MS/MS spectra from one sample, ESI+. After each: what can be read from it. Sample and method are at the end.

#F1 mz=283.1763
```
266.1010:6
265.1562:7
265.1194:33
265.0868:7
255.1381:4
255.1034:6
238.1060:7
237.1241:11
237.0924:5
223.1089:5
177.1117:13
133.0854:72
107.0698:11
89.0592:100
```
Fragments with one fitting formula: 133.0854 C6H13O3+, 107.0698 C4H11O3+, 89.0592 C4H9O2+. Possible markers: 133.0854 (polyethylene glycol unit), 89.0592 (polyethylene glycol unit). Retention time: 159 s.

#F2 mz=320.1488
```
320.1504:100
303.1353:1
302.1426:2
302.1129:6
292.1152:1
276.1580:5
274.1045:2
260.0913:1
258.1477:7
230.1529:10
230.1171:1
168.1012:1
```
Formula candidates: C17H22NO5+ 0.88. If right, neutral C17H21NO5, [M+H]+. Under C17H22NO5+: fragment formulas: 276.1580 C16H22NO3+, 260.0913 C14H14NO4+, 258.1477 C16H20NO2+, 230.1529 C15H20NO+, 230.1171 C14H16NO2+, 168.1012 C9H14NO2+. Losses from the precursor: CO2 to 276.1580. Retention time: 164 s.

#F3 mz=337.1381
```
337.1394:100 (C16H21N2O6+ (precursor))
319.1643:1
319.1288:4 (C16H19N2O5+ (H2O lost))
319.0935:1
305.1124:5 (C15H17N2O5+ (CH4O lost))
293.1500:1
277.1183:1 (C14H17N2O4+ (C2H4O2 lost))
275.1399:1
261.1225:1 (C14H17N2O3+ (C2H4O3 lost))
247.1442:1
```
Ion formula probably C16H21N2O6+. This scan alone may not settle the call. Estimated probability 0.80. Retention time: 166 s.

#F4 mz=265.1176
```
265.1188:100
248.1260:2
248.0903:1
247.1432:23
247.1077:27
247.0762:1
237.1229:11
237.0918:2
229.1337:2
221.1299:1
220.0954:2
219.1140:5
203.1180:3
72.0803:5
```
Losses from the precursor: CO to 237.1229. Fragments with one fitting formula: 72.0803 C4H10N+. Retention time: 166 s.

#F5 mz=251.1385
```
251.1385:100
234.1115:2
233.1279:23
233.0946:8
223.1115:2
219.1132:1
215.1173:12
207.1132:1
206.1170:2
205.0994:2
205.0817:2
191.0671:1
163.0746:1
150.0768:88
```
Ion formula probably C13H19N2O3+. Retention time: 167 s.

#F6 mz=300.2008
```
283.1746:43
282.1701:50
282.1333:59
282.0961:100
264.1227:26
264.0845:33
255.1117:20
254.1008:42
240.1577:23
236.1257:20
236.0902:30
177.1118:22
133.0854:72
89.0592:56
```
Ion formula probably C12H30NO7+. Retention time: 168 s.

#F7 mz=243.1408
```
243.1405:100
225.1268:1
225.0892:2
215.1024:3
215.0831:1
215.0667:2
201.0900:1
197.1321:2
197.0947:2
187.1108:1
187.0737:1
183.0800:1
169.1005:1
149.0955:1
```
Not annotated. Retention time: 168 s.

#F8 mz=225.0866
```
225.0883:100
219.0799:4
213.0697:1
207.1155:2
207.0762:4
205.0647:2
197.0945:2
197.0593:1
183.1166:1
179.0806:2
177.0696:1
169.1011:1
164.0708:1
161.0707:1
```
Losses from the precursor: H2O to 207.0762, CH2O2 to 179.0806, CH2O2 + H2O to 161.0707. Fragments with one fitting formula: 169.1011 C13H13+. Retention time: 174 s.

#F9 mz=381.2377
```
363.2271:96 (C20H31N2O4+ (H2O lost))
363.1580:42
363.1150:17
319.2005:100 (C18H27N2O3+ (C2H6O2 lost))
238.9763:11
223.7704:11
202.9097:16
104.1343:10
54.9025:11
```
Ion formula probably C20H33N2O5+. Estimated probability 0.76. Retention time: 176 s.

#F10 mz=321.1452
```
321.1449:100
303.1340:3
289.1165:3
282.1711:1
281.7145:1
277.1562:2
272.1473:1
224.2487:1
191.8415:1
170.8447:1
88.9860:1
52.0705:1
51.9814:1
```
Ion formula probably C16H21N2O5+. This scan alone may not settle the call. Retention time: 177 s.

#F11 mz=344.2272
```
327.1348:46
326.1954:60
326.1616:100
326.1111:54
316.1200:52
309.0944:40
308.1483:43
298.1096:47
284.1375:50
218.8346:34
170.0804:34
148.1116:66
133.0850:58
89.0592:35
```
Ion formula probably C14H34NO8+. Retention time: 178 s.

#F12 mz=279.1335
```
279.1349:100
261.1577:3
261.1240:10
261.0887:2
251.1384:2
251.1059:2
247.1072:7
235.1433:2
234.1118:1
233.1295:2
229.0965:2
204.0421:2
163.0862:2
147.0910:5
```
Losses from the precursor: CO to 251.1384, CH4O to 247.1072, CO2 to 235.1433, C5H8O4 to 147.0910. Fragments with one fitting formula: 147.0910 C9H11N2+. Retention time: 183 s.

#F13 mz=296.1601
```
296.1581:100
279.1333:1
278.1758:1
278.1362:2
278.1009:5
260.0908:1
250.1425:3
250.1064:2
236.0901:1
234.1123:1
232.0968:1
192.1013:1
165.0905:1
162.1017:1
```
Ion formula probably C14H22N3O4+. This scan alone may not settle the call. Retention time: 185 s.

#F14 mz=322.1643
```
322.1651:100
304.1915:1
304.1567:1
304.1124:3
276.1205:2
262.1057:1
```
Ion formula probably C17H24NO5+. Retention time: 187 s.

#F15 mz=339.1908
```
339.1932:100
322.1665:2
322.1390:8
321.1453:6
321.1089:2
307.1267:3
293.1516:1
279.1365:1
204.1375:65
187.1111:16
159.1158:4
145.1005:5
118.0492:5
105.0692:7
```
Formula candidates: C17H27N2O5+ 0.95. If right, neutral C17H26N2O5, [M+H]+. Under C17H27N2O5+: assigned ions: 204.1375 C13H18NO+, 187.1111 C13H15O+, 159.1158 C12H15+, 145.1005 C11H13+, 118.0492 C4H8NO3+, 105.0692 C8H9+. Retention time: 192 s.

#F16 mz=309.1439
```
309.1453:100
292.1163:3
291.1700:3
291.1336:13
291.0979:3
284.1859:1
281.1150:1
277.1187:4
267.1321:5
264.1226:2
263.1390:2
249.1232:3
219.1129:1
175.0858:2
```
Formula candidates: C15H21N2O5+ 0.94. If right, neutral C15H20N2O5, [M+H]+. Under C15H21N2O5+: peaks explained: 292.1163 C15H18NO5+, 291.1336 C15H19N2O4+, 267.1321 C13H19N2O4+, 264.1226 C14H18NO4+, 263.1390 C14H19N2O3+, 249.1232 C13H17N2O3+, 175.0858 C10H11N2O+. Losses from the precursor: NH3 to 292.1163, H2O to 291.1336, C2H2O to 267.1321, C2H4O2 to 249.1232. Retention time: 193 s.

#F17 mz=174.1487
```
174.1484:78 (C9H20NO2+ (precursor))
114.1273:100 (C7H16N+ (C2H4O2 lost))
```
Likely formula C9H19NO2 ([M+H]+, ion C9H20NO2+). This scan alone may not settle the call. Estimated probability 0.91. Retention time: 194 s.
Possible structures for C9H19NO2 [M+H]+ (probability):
3-(hexylamino)propanoic acid, CCCCCCNCCC(=O)O (0.08)
Imagabalin, CCCC(C)CC(N)CC(=O)O (0.06)
something else (0.86)

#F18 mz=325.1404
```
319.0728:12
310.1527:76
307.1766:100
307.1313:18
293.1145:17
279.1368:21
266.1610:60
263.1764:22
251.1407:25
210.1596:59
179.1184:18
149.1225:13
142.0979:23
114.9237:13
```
Ion formula probably C15H21N2O6+. This scan alone may not settle the call. Retention time: 195 s.

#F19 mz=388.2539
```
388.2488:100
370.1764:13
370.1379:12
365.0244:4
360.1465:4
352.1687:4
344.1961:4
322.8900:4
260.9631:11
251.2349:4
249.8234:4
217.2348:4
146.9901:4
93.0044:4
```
The ion is C16H38NO9+. This scan alone may not settle the call. Retention time: 199 s.

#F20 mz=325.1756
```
325.1747:100 (C16H25N2O5+ (precursor))
310.1515:14 (C15H22N2O5+•)
307.1650:1 (C16H23N2O4+ (H2O lost))
279.1365:1
271.2808:1
266.1613:7 (C14H22N2O3+•)
251.1378:2 (C13H19N2O3+ (C3H6O2 lost))
82.0730:1
```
Ion formula probably C16H25N2O5+. This scan alone may not settle the call. Estimated probability 0.75. Retention time: 199 s.
Possible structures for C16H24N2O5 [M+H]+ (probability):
COC1=C(NC2=CCCCC2)CC(O)(CO)CC1=NCC(=O)O (in silico) (0.10)
something else (0.90)

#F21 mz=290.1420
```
290.1401:100 (C13H24NO4S+ (precursor))
272.1644:2
272.1096:3
262.1079:2
258.1302:5
244.0962:3
231.0669:2 (C10H15O4S+ (C3H9N lost))
99.0435:16 (C5H7O2+)
```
The ion is C13H24NO4S+. This scan alone may not settle the call. Estimated probability 0.93. Retention time: 201 s.

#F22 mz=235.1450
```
235.1445:100 (C13H19N2O2+ (precursor))
217.1353:5
217.0976:3
217.0847:2
207.1158:2
207.0968:2
203.1174:99 (C12H15N2O+ (CH4O lost))
193.0836:2
189.0899:5 (C12H13O2+ (CH6N2 lost))
175.0746:3
173.1073:2
161.0957:2
147.0800:2
86.0959:4
```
Ion formula probably C13H19N2O2+. Estimated probability 0.84. Retention time: 202 s.

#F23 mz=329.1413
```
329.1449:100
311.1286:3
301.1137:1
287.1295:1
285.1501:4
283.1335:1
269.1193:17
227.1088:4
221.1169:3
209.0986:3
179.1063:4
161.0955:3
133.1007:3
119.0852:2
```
Formula candidates: C16H25O5S+ 0.89. If right, neutral C16H24O5S, [M+H]+. Under C16H25O5S+: peaks explained: 311.1286 C16H23O4S+, 287.1295 C14H23O4S+, 285.1501 C15H25O3S+, 269.1193 C14H21O3S+, 227.1088 C12H19O2S+, 221.1169 C13H17O3+, 209.0986 C12H17OS+, 179.1063 C11H15O2+, 161.0955 C11H13O+, 133.1007 C10H13+, 119.0852 C9H11+. Losses from the precursor: CO2 to 285.1501, C2H4O2 to 269.1193. Retention time: 206 s.

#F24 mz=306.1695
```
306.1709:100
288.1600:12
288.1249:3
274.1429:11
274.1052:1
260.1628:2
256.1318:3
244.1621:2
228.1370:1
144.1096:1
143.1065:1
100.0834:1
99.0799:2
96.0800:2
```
Losses from the precursor: CH4O to 274.1429, CH2O2 to 260.1628. Fragments with one fitting formula: 143.1065 C8H15O2+, 99.0799 C6H11O+, 96.0800 C6H10N+. Retention time: 208 s.

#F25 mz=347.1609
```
347.1600:100 (C18H23N2O5+ (precursor))
329.1479:2 (C18H21N2O4+ (H2O lost))
329.1125:2
315.1324:21 (C17H19N2O4+ (CH4O lost))
315.1032:1
287.1365:1
273.1219:1
145.0641:1 (C10H9O+)
98.9375:1
```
[M+H]+ of C18H22N2O5, probably COc1cc(-c2nc3c(n2O)C(=O)CC(C)(C)C3)cc(OC)c1OC. Estimated probability 0.71. Retention time: 210 s.
Possible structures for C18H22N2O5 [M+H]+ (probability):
COc1cc(-c2nc3c(n2O)C(=O)CC(C)(C)C3)cc(OC)c1OC (0.71)
something else (0.29)

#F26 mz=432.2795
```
415.2591:9
414.1633:17
400.1526:9
386.1704:7
351.1101:6
320.8387:8
255.7903:5
221.1398:6
177.1119:26 (C8H17O4+ (*CCOCCOCCOCCO))
167.1268:7
133.0853:100 (C6H13O3+ (*CCOCCOCCO))
124.0748:5
107.0695:9 (C4H11O3+ (*OCCOCCO))
89.0591:78 (C4H9O2+ (*CCOCCO))
```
[M+NH4]+ of C18H38O10, probably Nonaethylene glycol, OCCOCCOCCOCCOCCOCCOCCOCCOCCO. Class: Organooxygen compounds. This scan alone may not settle the call. Estimated probability 0.71. Retention time: 213 s.
Possible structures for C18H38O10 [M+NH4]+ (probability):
Nonaethylene glycol, OCCOCCOCCOCCOCCOCCOCCOCCOCCO (0.71)
something else (0.29)

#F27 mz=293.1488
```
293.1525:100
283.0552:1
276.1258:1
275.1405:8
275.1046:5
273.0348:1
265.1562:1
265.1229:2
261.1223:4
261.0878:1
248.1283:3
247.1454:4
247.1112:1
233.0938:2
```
Losses from the precursor: CH4O to 261.1223. Retention time: 213 s.

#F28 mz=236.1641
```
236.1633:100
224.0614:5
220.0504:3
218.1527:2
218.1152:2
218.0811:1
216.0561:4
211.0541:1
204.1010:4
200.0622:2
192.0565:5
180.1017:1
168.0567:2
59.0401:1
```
The ion is C14H22NO2+. This scan alone may not settle the call. Retention time: 217 s.

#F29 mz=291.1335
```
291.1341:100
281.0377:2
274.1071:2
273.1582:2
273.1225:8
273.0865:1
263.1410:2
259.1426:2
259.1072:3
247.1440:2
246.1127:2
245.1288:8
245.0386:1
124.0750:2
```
The ion is C15H19N2O4+. Retention time: 217 s.

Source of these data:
Source given for the study: environmental samples
Instrument: LTQ Orbitrap Elite
Extract: PPL solid-phase extraction
Method: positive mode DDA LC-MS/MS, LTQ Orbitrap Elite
Material: seawater dissolved organic matter
Setting: coastal pier, diel sampling
Title: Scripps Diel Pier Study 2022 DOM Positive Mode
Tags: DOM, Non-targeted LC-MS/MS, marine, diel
